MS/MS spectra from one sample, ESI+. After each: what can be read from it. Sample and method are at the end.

{"Title": 1, "PrecMz": 304.1772, "mz_array": [245.1285, 217.1344, 246.1313, 304.1761, 200.1074, 218.1387, 175.0833, 98.0611, 172.1126, 259.1535, 287.1474, 120.0802, 121.0847, 258.9806], "intensity_array": [100, 54, 20, 19, 12, 11, 10, 10, 10, 8, 7, 6, 3, 3], "annotation": ["C14H17N2O2+ (CH5N3 lost)", "C13H17N2O+ (C2H5N3O lost)", "", "C15H22N5O2+ precursor", "C13H14NO+", "", "", "C5H8NO+", "C12H14N+", "C14H19N4O+ (CH3NO lost)", "C15H19N4O2+ (NH3 lost)", "C8H10N+", "", ""]}
Annotation: Likely N=C(N)NCCCC1NC(=O)C(Cc2ccccc2)NC1=O or a close isomer (C15H21N5O2, [M+H]+). Class: Carboxylic acids and derivatives. (p = 0.72). Elutes at 472 s.
Possible structures for C15H21N5O2 [M+H]+ (probability): N=C(N)NCCCC1NC(=O)C(Cc2ccccc2)NC1=O, p=72%; other, p=28%

{"Title": 2, "PrecMz": 247.1105, "mz_array": [183.1121, 99.0929, 127.0849, 155.1191, 181.0955, 184.1158, 227.0328, 228.0378, 230.9873, 161.0580, 145.0900, 127.0636, 199.1047, 241.0683], "intensity_array": [100, 26, 22, 20, 16, 12, 12, 11, 10, 10, 9, 7, 7, 7], "annotation": ["C9H15N2O2+ (CH4OS lost)", "C5H11N2+", "C6H11N2O+", "C8H15N2O+ (C2H4O2S lost)", "C9H13N2O2+ (CH6OS lost)", "", "", "", "", "", "", "", "", ""]}
Annotation: Likely formula C10H18N2O3S ([M+H]+, ion C10H19N2O3S+). Class: Carboxylic acids and derivatives. This scan alone may not settle the call. (p = 0.86). Elutes at 477 s.

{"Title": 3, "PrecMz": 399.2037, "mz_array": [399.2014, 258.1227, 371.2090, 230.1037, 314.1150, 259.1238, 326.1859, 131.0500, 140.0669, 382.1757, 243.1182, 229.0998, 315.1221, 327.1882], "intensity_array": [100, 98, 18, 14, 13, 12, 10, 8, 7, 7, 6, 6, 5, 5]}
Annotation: Neutral losses: CO to 371.2090. Tentative formulas, best first: C21H27N4O4+ (score 0.71, explains 93%); C18H31N4O4S+ (score 0.09, explains 97%). If right, neutral C21H26N4O4, [M+H]+. If C21H27N4O4+: main product ions: 382.1757 C21H24N3O4+, 371.2090 C20H27N4O3+, 326.1859 C19H24N3O2+, 315.1221 C19H15N4O+, 314.1150 C16H16N3O4+, 258.1227 C14H16N3O2+, 243.1182 C19H15+, 131.0500 C9H7O+. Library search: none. Elutes at 498 s.

{"Title": 4, "PrecMz": 176.0710, "mz_array": [130.0649, 103.0553, 131.0669, 148.0468, 132.0448, 169.0170, 132.0687, 95.0881, 135.0917, 158.0795, 104.0602], "intensity_array": [100, 20, 14, 6, 6, 5, 5, 5, 5, 4, 4], "annotation": ["C9H8N+ (CH2O2 lost)", "C8H7+ (C2H3NO2 lost)", "", "", "C8H6NO+ (C2H4O lost)", "", "", "", "", "", ""]}
Annotation: Tentatively Indole-3-acetic acid, O=C(O)Cc1c[nH]c2ccccc12 (C10H9NO2, [M+H]+). Class: Indoles and derivatives. (p = 0.69). Elutes at 562 s.
Possible structures for C10H9NO2 [M+H]+ (probability): Indole-3-acetic acid, O=C(O)Cc1c[nH]c2ccccc12, p=69%; other, p=31%

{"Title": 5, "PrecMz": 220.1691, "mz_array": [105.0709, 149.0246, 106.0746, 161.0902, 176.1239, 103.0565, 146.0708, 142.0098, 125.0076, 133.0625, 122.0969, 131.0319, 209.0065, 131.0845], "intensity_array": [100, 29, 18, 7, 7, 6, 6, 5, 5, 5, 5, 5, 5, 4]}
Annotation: Tentative formulas, best first: C14H22NO+ (score 0.35, explains 35%). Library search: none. Elutes at 625 s.

{"Title": 6, "PrecMz": 579.2939, "mz_array": [301.1401, 302.1436, 351.2921, 305.2497, 301.2092, 315.2010, 135.1145, 321.1938, 225.1501, 435.1241, 327.3237, 173.0920, 195.1370, 320.1539], "intensity_array": [100, 17, 13, 8, 8, 8, 7, 7, 7, 6, 6, 6, 6, 6], "annotation": ["", "", "C22H39O3+", "C20H33O2+", "", "", "", "C15H29O7+", "C13H21O3+", "", "", "C10H14NaO+", "", ""]}
Annotation: Ion formula probably C32H44NaO8+. (p = 0.55). Elutes at 682 s.

{"Title": 7, "PrecMz": 300.2905, "mz_array": [283.2604, 282.2824, 284.2671, 165.0256, 151.1477, 149.1046, 95.0844, 189.1632, 193.1293, 298.2341, 122.0277, 255.1638, 211.1225, 207.1022], "intensity_array": [100, 77, 32, 8, 7, 7, 7, 7, 7, 7, 7, 6, 6, 6], "annotation": ["C18H35O2+ (NH3 lost)", "C18H36NO+ (H2O lost)", "", "", "C11H19+", "", "C7H11+", "", "", "", "", "", "", ""]}
Annotation: Likely Palmitoylethanolamide, CCCCCCCCCCCCCCCC(=O)NCCO or a close isomer (C18H37NO2, [M+H]+). Class: Organonitrogen compounds. This scan alone may not settle the call. (p = 0.71). Elutes at 732 s.
Possible structures for C18H37NO2 [M+H]+ (probability): Palmitoylethanolamide, CCCCCCCCCCCCCCCC(=O)NCCO, p=71%; 2-aminoethyl hexadecanoate, CCCCCCCCCCCCCCCC(=O)OCCN, p=3%; other, p=26%

{"Title": 8, "PrecMz": 473.3195, "mz_array": [361.1897, 305.1289, 249.0692, 417.2584, 362.1988, 471.3627, 418.2502, 306.1332, 363.2009, 250.0771, 347.1863, 413.2752, 227.0767, 470.3741], "intensity_array": [100, 73, 28, 20, 19, 15, 11, 9, 7, 7, 7, 6, 6, 6], "annotation": ["C21H30O3P+", "C17H22O3P+", "", "C25H38O3P+ (C4H8 lost)", "", "", "", "", "", "", "", "", "", ""]}
Annotation: Likely formula C29H45O3P ([M+H]+, ion C29H46O3P+). Class: Benzene and substituted derivatives. (p = 0.89). Elutes at 780 s.
Possible structures for C29H45O3P [M+H]+ (probability): CC(C)(C)c1ccc(OP(C)(=O)Oc2ccc(C(C)(C)C)cc2C(C)(C)C)c(C(C)(C)C)c1, p=25%; bis(2,4-ditert-butylphenyl) methyl phosphite, COP(Oc1ccc(C(C)(C)C)cc1C(C)(C)C)Oc1ccc(C(C)(C)C)cc1C(C)(C)C, p=14%; Cc1cc(C(C)(C)C)c(OP(O)Oc2ccc(C(C)(C)C)cc2C(C)(C)C)c(C(C)(C)C)c1, p=11%; other, p=50%

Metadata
Species named by the depositors: Colostethus panamansis
Mass spectrometer: maXis
Sample metadata: extract: ethyl acetate; setting: ventral skin; medium: R2A broth
Study: 3D molecular cartography of the Panamanian rocket frog Colostethus panamansis (Dendrobatidae)
